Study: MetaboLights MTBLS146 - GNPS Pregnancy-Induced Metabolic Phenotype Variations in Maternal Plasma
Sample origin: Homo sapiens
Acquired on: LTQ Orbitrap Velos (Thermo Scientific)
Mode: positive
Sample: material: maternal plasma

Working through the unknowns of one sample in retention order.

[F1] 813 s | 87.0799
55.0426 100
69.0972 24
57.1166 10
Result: Tentative composition C5H11O+. Much of the strong signal is not assigned to this ion.

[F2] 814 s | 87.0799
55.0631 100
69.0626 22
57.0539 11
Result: Ion formula C5H11O+; adduct and structure open. A better scan would help confirm this. Much of the strong signal is not assigned to this ion.

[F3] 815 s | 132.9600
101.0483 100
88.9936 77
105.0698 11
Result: Likely inorganic or metal-containing ion. A better scan would help confirm this.

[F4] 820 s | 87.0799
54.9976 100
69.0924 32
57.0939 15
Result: Tentative composition C5H11O+. Much of the strong signal is not assigned to this ion.

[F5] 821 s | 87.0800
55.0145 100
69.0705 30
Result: Tentative composition C5H11O+. A better scan would help confirm this. Much of the strong signal is not assigned to this ion.

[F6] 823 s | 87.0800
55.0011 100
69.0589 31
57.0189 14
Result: Tentative composition C5H11O+. Much of the strong signal is not assigned to this ion.

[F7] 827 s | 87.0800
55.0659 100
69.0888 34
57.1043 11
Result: Tentative composition C5H11O+. A better scan would help confirm this. Much of the strong signal is not assigned to this ion.

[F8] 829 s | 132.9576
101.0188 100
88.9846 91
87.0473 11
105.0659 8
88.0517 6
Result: Likely inorganic or metal-containing ion. A better scan would help confirm this.

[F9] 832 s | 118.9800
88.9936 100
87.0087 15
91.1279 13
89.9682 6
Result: Likely inorganic or metal-containing ion. A better scan would help confirm this.

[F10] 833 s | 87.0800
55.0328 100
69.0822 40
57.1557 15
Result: Ion formula C5H11O+; adduct and structure open. A better scan would help confirm this. Much of the strong signal is not assigned to this ion.

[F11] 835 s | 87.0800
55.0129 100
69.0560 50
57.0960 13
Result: Tentative composition C5H11O+. A better scan would help confirm this. Much of the strong signal is not assigned to this ion.

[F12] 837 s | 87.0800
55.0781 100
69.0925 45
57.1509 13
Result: Ion formula C5H11O+; adduct and structure open. A better scan would help confirm this. Much of the strong signal is not assigned to this ion.

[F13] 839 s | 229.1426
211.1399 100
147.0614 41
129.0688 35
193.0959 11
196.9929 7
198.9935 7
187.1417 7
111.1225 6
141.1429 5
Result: Ion formula C12H21O4+; adduct and structure open. A better scan would help confirm this. Much of the strong signal is not assigned to this ion.

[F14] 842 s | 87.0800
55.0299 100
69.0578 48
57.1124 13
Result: Tentative composition C5H11O+. Much of the strong signal is not assigned to this ion.

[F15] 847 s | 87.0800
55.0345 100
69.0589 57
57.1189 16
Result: Tentative composition C5H11O+. A better scan would help confirm this. Much of the strong signal is not assigned to this ion.

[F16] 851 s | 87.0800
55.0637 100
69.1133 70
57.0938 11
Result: Ion formula C5H11O+; adduct and structure open. A better scan would help confirm this. Much of the strong signal is not assigned to this ion.

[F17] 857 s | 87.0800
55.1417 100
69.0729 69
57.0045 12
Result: Ion formula C5H11O+; adduct and structure open. A better scan would help confirm this. Much of the strong signal is not assigned to this ion.

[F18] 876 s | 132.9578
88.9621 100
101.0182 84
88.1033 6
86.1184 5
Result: Likely inorganic or metal-containing ion. A better scan would help confirm this.

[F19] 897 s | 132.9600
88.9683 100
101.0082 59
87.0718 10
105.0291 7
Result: Likely inorganic or metal-containing ion. A better scan would help confirm this.
